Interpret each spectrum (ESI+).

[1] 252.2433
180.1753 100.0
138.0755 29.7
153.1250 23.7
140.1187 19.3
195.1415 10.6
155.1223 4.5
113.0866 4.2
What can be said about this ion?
Likely formula C15H29N3 ([M+H]+, ion C15H30N3+). This scan alone may not settle the call. Retention time: 40.2 min.
Peak formulas, by exact mass: m/z 140.1187 C7H14N3+; m/z 180.1753 C12H22N+

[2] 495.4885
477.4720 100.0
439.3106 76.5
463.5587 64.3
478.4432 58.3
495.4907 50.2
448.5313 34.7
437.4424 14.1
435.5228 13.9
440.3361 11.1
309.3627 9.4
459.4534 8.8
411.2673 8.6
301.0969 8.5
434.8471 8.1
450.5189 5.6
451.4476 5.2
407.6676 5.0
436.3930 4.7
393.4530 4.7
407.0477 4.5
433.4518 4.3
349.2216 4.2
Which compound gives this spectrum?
Tentative composition C31H63N2O2+. This scan alone may not settle the call. Much of the strong signal is not assigned to this ion. Retention time: 40.4 min.

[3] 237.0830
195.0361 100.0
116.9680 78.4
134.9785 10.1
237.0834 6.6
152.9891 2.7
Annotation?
Likely calcium adduct ion: CaC8H21O3S+. Retention time: 40.2 min.

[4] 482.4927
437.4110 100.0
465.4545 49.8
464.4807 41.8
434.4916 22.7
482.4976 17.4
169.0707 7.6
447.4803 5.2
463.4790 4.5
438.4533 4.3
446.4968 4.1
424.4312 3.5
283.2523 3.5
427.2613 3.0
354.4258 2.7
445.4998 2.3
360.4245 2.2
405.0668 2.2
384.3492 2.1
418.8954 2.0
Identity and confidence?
Neutral losses: H2O to 464.4807, CH4S to 434.4916. Retention time: 39.7 min.

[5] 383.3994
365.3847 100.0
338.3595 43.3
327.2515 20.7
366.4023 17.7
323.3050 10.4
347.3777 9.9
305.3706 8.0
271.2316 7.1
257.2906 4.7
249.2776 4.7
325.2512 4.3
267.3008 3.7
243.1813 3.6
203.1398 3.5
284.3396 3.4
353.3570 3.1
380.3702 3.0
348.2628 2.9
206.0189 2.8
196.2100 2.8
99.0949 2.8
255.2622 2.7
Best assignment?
Tentative composition C24H51N2O+. Retention time: 39.5 min.

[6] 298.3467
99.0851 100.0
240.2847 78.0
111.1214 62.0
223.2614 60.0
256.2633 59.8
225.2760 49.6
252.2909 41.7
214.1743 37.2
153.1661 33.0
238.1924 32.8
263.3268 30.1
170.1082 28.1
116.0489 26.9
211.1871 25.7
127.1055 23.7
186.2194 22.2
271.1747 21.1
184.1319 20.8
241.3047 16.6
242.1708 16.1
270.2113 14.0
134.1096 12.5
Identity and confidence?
Tentative composition C20H44N+. Much of the strong signal is not assigned to this ion. Retention time: 40.0 min.

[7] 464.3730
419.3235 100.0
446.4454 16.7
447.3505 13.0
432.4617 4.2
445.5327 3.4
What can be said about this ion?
Tentative composition C28H50NO4+. This scan alone may not settle the call. Much of the strong signal is not assigned to this ion. Retention time: 40.2 min.

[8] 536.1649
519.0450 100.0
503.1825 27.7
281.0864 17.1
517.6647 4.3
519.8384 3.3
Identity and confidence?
Reads as siloxane background ion. This scan alone may not settle the call. Retention time: 40.5 min.

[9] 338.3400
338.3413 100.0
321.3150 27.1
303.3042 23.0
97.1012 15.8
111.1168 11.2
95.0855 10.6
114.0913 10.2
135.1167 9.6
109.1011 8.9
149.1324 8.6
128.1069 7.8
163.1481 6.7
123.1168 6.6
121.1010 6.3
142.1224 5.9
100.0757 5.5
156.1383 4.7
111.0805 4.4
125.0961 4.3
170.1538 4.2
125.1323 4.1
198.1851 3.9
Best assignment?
A weak lead: FA 22:1 amide, C22H43NO, [M+H]+. Retention time: 40.3 min.
Peak formulas, by exact mass: m/z 95.0855 C7H11+; m/z 97.1012 C7H13+; m/z 100.0757 C5H10NO+; m/z 109.1011 C8H13+; m/z 111.0805 C7H11O+; m/z 111.1168 C8H15+; m/z 114.0913 C6H12NO+; m/z 121.1010 C9H13+; m/z 123.1168 C9H15+; m/z 125.0961 C8H13O+; m/z 125.1323 C9H17+; m/z 128.1069 C7H14NO+; m/z 135.1167 C10H15+; m/z 142.1224 C8H16NO+; m/z 149.1324 C11H17+; m/z 156.1383 C9H18NO+; m/z 163.1481 C12H19+; m/z 170.1538 C10H20NO+; m/z 198.1851 C12H24NO+; m/z 303.3042 C22H39+; m/z 321.3150 C22H41O+; m/z 338.3413 C22H44NO+ precursor

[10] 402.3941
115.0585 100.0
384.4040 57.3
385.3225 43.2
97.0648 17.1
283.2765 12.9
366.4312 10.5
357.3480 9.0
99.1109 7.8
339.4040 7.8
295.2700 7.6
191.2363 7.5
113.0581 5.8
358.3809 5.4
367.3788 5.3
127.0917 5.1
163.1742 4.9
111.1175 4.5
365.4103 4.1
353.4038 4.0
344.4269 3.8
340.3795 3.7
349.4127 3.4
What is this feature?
Tentative composition C24H52NO3+. This scan alone may not settle the call. Much of the strong signal is not assigned to this ion. Retention time: 40.1 min.

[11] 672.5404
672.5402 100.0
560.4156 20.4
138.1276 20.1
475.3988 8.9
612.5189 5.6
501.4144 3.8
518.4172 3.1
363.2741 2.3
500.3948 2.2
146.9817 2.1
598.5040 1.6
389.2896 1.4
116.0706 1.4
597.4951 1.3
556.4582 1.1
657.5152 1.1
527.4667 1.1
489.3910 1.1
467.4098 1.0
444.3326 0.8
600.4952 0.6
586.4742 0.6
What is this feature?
Reads as inorganic or metal-containing ion. This scan alone may not settle the call. Retention time: 39.6 min.

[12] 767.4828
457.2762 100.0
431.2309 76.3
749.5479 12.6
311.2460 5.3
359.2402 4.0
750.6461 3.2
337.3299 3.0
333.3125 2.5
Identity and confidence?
Tentative composition C40H73NaO10P+. This scan alone may not settle the call. Retention time: 39.4 min.

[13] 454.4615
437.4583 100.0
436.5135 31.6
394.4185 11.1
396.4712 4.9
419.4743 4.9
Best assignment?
Tentative composition C29H60NO2+. Retention time: 39.6 min.
Ranked candidates for C29H59NO2 [M+H]+: 22-(heptylamino)docosanoic acid, CCCCCCCNCCCCCCCCCCCCCCCCCCCCCC(=O)O, p=8%; 11-(octadecylamino)undecanoic acid, CCCCCCCCCCCCCCCCCCNCCCCCCCCCCC(=O)O, p=3%; none of these, p=89%

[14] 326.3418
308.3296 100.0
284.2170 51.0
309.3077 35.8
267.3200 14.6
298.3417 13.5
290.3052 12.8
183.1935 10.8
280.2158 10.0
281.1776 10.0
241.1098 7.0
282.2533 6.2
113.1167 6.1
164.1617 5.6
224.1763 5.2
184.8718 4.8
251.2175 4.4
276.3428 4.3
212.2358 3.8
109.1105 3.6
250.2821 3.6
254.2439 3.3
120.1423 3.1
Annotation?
Tentative composition C21H44NO+. Retention time: 40.3 min.

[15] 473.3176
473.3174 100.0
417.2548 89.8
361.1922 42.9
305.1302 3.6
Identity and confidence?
Likely formula C29H45O3P ([M+H]+, ion C29H46O3P+). Retention time: 39.6 min.
Peak formulas, by exact mass: m/z 361.1922 C21H30O3P+; m/z 417.2548 C25H38O3P+; m/z 473.3174 C29H46O3P+ precursor
Ranked candidates for C29H45O3P [M+H]+: CC(C)(C)c1ccc(OP(C)(=O)Oc2ccc(C(C)(C)C)cc2C(C)(C)C)c(C(C)(C)C)c1, p=30%; bis(2,4-ditert-butylphenyl) methyl phosphite, COP(Oc1ccc(C(C)(C)C)cc1C(C)(C)C)Oc1ccc(C(C)(C)C)cc1C(C)(C)C, p=11%; Cc1cc(C(C)(C)C)c(OP(O)Oc2ccc(C(C)(C)C)cc2C(C)(C)C)c(C(C)(C)C)c1, p=4%; Cc1cc(C(C)(C)C)cc(C(C)(C)C)c1OP(O)Oc1ccc(C(C)(C)C)cc1C(C)(C)C, p=3%; none of these, p=52%

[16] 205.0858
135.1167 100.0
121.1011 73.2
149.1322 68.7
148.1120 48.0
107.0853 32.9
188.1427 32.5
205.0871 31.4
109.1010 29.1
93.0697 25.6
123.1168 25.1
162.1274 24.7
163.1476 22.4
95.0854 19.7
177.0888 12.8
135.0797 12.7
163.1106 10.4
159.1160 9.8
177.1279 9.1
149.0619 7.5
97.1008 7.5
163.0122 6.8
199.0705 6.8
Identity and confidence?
Ion formula C12H13O3+; adduct and structure open. Retention time: 39.6 min.

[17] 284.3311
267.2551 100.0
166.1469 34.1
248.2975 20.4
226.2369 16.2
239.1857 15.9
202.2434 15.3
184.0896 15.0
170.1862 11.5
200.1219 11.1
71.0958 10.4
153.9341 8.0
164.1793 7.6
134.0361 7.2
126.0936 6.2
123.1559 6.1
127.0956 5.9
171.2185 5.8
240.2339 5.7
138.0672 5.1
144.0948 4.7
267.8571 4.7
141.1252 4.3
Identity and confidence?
Tentative composition C19H42N+. This scan alone may not settle the call. Much of the strong signal is not assigned to this ion. Retention time: 40.4 min.

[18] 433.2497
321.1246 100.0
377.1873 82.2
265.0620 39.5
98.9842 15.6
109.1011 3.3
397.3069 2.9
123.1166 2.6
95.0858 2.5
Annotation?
Likely formula C25H37O4P ([M+H]+, ion C25H38O4P+). Retention time: 39.7 min.
Peak formulas, by exact mass: m/z 98.9842 H4O4P+; m/z 265.0620 C13H14O4P+; m/z 321.1246 C17H22O4P+; m/z 377.1873 C21H30O4P+

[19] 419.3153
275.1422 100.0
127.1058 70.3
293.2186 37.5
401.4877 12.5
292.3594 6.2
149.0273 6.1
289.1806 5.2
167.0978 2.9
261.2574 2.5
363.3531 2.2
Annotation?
Tentative composition C26H43O4+. This scan alone may not settle the call. Much of the strong signal is not assigned to this ion. Retention time: 40.2 min.

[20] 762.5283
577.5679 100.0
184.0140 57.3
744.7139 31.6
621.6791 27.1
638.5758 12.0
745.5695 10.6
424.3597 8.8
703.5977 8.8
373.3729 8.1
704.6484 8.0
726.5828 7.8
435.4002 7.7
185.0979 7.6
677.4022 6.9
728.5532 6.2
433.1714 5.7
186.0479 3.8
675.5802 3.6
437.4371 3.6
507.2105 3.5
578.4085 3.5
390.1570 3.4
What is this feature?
Tentative composition C40H77NO10P+. Class: Glycerophospholipids. Retention time: 40.3 min.
Peak formulas, by exact mass: m/z 638.5758 C39H76NO5+

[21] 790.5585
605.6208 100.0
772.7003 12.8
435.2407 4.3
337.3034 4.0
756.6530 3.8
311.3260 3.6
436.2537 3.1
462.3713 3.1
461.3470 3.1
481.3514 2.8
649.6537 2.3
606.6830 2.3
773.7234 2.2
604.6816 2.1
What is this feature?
Tentative composition C42H81NO10P+. Retention time: 40.5 min.
Peak formulas, by exact mass: m/z 605.6208 C41H81O2+

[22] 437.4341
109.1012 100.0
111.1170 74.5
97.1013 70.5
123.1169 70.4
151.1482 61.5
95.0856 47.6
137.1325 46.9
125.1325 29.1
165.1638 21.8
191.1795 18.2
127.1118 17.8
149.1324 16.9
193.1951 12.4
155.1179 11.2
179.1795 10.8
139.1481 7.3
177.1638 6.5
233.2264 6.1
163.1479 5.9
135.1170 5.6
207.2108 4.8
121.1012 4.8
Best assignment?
Likely formula C29H56O2 ([M+H]+, ion C29H57O2+). Retention time: 39.5 min.
Peak formulas, by exact mass: m/z 95.0856 C7H11+; m/z 97.1013 C7H13+; m/z 109.1012 C8H13+; m/z 111.1170 C8H15+; m/z 121.1012 C9H13+; m/z 123.1169 C9H15+; m/z 125.1325 C9H17+; m/z 127.1118 C8H15O+; m/z 135.1170 C10H15+; m/z 137.1325 C10H17+; m/z 139.1481 C10H19+; m/z 149.1324 C11H17+; m/z 151.1482 C11H19+; m/z 163.1479 C12H19+; m/z 165.1638 C12H21+; m/z 177.1638 C13H21+; m/z 179.1795 C13H23+; m/z 191.1795 C14H23+; m/z 193.1951 C14H25+; m/z 207.2108 C15H27+; m/z 233.2264 C17H29+

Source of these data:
Species: Homo sapiens
MS platform: LTQ Orbitrap Velos
Study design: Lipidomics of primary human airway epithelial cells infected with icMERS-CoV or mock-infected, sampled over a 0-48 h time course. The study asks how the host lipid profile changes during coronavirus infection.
Run details: time: 0 h; material: primary human airway epithelial cells; treatment: icMERS-CoV infection; method: lipidomics LC-MS/MS positive mode, HSS T3 column, LTQ Orbitrap Velos
Study: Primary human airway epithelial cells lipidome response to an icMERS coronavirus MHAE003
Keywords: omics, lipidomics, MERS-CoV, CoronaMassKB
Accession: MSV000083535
